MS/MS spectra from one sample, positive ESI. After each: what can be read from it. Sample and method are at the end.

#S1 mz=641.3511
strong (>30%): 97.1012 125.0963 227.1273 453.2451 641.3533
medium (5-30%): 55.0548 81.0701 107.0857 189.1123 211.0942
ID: By mass alone: 107.0857 C8H11+, 97.1012 C7H13+, 81.0701 C6H9+, 55.0548 C4H7+. Ranked ion formulas (unconfirmed): C31H54NaO12+ 0.14. Eluted at 5.3 min.

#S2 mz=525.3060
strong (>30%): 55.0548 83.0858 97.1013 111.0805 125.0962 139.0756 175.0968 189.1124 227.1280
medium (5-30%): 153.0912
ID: Ranked ion formulas (unconfirmed): C28H45O9+ 0.84. Assuming C28H45O9+: fragment formulas: 227.1280 C12H19O4+, 189.1124 C9H17O4+, 175.0968 C8H15O4+, 153.0912 C9H13O2+, 139.0756 C8H11O2+, 111.0805 C7H11O+, 97.1013 C7H13+, 83.0858 C6H11+, 55.0548 C4H7+. Eluted at 5.3 min.

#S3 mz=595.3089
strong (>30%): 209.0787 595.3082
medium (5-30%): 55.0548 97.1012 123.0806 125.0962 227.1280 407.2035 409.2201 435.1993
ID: By mass alone: 123.0806 C8H11O+, 97.1012 C7H13+, 55.0548 C4H7+. Ranked ion formulas (unconfirmed): C29H48NaO11+ 0.22. Eluted at 5.3 min.

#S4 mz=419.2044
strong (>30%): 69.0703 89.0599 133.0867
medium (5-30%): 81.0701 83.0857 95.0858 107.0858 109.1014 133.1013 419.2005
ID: C21H32NaO7+; most likely C21H32O7 as [M+Na]+. No structure assigned. Confidence 0.76. Eluted at 5.3 min.
Annotated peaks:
- 69.0703 = C5H9+
- 81.0701 = C6H9+
- 83.0857 = C6H11+
- 89.0599 = C4H9O2+
- 95.0858 = C7H11+
- 107.0858 = C8H11+
- 109.1014 = C8H13+
- 133.0867 = C6H13O3+
- 133.1013 = C10H13+
- 419.2005 = C21H32NaO7+ (precursor)

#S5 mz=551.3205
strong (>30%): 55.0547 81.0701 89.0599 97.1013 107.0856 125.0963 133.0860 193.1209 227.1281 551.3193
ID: Tentative composition C28H48NaO9+. This ion alone may not settle the call. Confidence 0.67. Eluted at 5.3 min.
Annotated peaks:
- 55.0547 = C4H7+
- 81.0701 = C6H9+
- 89.0599 = C4H9O2+
- 97.1013 = C7H13+
- 107.0856 = C8H11+
- 133.0860 = C6H13O3+
- 193.1209 = C10H18NaO2+
- 227.1281 = C12H19O4+
- 551.3193 = C28H48NaO9+ (precursor)

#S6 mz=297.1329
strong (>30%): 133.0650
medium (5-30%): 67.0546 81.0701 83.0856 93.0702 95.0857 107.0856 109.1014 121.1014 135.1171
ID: C15H21O6+; most likely C15H20O6 as [M+H]+. No structure assigned. Confidence 0.74. Eluted at 5.3 min.
Annotated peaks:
- 67.0546 = C5H7+
- 81.0701 = C6H9+
- 83.0856 = C6H11+
- 93.0702 = C7H9+
- 95.0857 = C7H11+
- 107.0856 = C8H11+
- 109.1014 = C8H13+
- 133.0650 = C9H9O+
- 135.1171 = C10H15+

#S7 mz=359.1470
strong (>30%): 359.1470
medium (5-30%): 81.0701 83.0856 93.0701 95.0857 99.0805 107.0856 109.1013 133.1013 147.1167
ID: Tentative composition C18H24NaO6+. A better scan would help confirm this. Confidence 0.75. Eluted at 5.3 min.
Annotated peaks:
- 81.0701 = C6H9+
- 83.0856 = C6H11+
- 93.0701 = C7H9+
- 95.0857 = C7H11+
- 99.0805 = C6H11O+
- 107.0856 = C8H11+
- 109.1013 = C8H13+
- 133.1013 = C10H13+
- 147.1167 = C11H15+
- 359.1470 = C18H24NaO6+ (precursor)

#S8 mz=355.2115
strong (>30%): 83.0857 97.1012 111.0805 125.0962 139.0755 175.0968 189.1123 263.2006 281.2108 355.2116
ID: Tentative composition C19H31O6+. Confidence 0.88. Eluted at 5.3 min.
Annotated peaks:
- 83.0857 = C6H11+
- 97.1012 = C7H13+
- 111.0805 = C7H11O+
- 139.0755 = C8H11O2+
- 175.0968 = C8H15O4+
- 189.1123 = C9H17O4+
- 263.2006 = C17H27O2+ (loss of C2H4O4)
- 281.2108 = C17H29O3+ (loss of C2H2O3)
- 355.2116 = C19H31O6+ (precursor)

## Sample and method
Species: Homo sapiens
Acquired on: Q Exactive
Swab type: S3
Method: C18 RP-UHPLC Q Exactive positive
Material: feces
Extract: 90% ethanol
Dataset: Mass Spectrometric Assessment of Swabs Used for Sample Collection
